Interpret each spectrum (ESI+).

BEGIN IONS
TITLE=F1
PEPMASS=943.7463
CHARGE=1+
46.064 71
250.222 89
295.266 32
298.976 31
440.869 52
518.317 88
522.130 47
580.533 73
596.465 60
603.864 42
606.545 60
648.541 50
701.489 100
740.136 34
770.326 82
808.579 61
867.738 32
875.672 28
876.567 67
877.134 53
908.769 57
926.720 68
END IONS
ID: Mass differences fit NH3 to 926.720. Fragments with one fitting formula: 46.064 C2H8N+.

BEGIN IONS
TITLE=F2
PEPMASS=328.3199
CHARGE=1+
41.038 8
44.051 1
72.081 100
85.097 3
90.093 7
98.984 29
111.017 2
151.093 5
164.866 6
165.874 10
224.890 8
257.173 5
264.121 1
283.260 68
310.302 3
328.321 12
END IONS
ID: Tentative composition C20H42NO2+. This spectrum alone may not be enough to confirm it.

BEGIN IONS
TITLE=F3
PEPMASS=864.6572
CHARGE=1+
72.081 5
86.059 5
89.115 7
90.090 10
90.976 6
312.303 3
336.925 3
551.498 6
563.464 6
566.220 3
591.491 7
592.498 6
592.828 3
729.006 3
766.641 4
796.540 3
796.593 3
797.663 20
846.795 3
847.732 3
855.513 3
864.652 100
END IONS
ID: Mass differences fit C5H8 to 796.593. Fragments with one fitting formula: 90.090 C4H12NO+, 72.081 C4H10N+.

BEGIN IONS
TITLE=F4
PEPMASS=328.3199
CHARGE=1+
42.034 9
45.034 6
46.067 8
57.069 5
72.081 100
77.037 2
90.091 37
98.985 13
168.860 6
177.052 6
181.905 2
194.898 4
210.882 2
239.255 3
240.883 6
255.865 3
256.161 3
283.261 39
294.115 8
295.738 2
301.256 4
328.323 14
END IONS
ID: Mass differences fit C2H7N to 283.261. Formula candidates: C20H42NO2+, score 0.63. If right, neutral C20H41NO2, [M+H]+. Under C20H42NO2+: assigned ions: 283.261 C18H35O2+, 90.091 C4H12NO+, 72.081 C4H10N+, 57.069 C4H9+, 45.034 C2H5O+, 42.034 C2H4N+.

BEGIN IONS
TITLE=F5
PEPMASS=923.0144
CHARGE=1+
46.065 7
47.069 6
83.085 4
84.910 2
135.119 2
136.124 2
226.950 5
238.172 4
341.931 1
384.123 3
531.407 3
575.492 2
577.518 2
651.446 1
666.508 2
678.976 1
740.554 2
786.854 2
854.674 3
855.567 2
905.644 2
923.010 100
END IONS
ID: Fragments with one fitting formula: 83.085 C6H11+, 46.065 C2H8N+.

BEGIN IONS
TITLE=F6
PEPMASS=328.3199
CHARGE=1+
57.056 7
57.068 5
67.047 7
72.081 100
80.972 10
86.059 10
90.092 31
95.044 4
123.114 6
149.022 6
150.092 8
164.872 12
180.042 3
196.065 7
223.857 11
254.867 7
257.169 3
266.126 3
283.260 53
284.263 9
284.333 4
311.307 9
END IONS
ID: Tentative composition C20H42NO2+. This spectrum alone may not be enough to confirm it.
Ranked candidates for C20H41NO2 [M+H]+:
- 0.10 1-(dimethylamino)ethyl hexadecanoate, CCCCCCCCCCCCCCCC(=O)OC(C)N(C)C
- 0.08 2-(dimethylamino)ethyl hexadecanoate, CCCCCCCCCCCCCCCC(=O)OCCN(C)C
- 0.82 not listed
Peak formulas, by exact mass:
- 90.092: C4H12NO+
- 86.059: C4H8NO+
- 72.081: C4H10N+

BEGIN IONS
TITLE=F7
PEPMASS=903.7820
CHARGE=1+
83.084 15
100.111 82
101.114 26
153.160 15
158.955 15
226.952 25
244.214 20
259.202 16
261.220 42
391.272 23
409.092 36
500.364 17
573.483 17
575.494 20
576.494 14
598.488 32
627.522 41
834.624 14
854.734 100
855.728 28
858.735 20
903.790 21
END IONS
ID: Fragments with one fitting formula: 100.111 C6H14N+.

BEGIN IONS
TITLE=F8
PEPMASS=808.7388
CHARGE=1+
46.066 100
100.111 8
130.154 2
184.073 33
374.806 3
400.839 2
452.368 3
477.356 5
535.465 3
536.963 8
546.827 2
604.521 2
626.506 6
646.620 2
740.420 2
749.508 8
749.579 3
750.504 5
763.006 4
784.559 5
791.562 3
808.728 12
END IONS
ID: Fragments with one fitting formula: 100.111 C6H14N+, 46.066 C2H8N+.

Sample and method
Source: Homo sapiens
Acquired on: 6545 Q-TOF LC/MS
Study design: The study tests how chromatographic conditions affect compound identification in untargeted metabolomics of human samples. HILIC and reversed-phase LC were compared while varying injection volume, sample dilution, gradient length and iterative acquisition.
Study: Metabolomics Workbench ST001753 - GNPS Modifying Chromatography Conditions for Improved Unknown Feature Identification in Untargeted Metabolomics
Keywords: GNPS
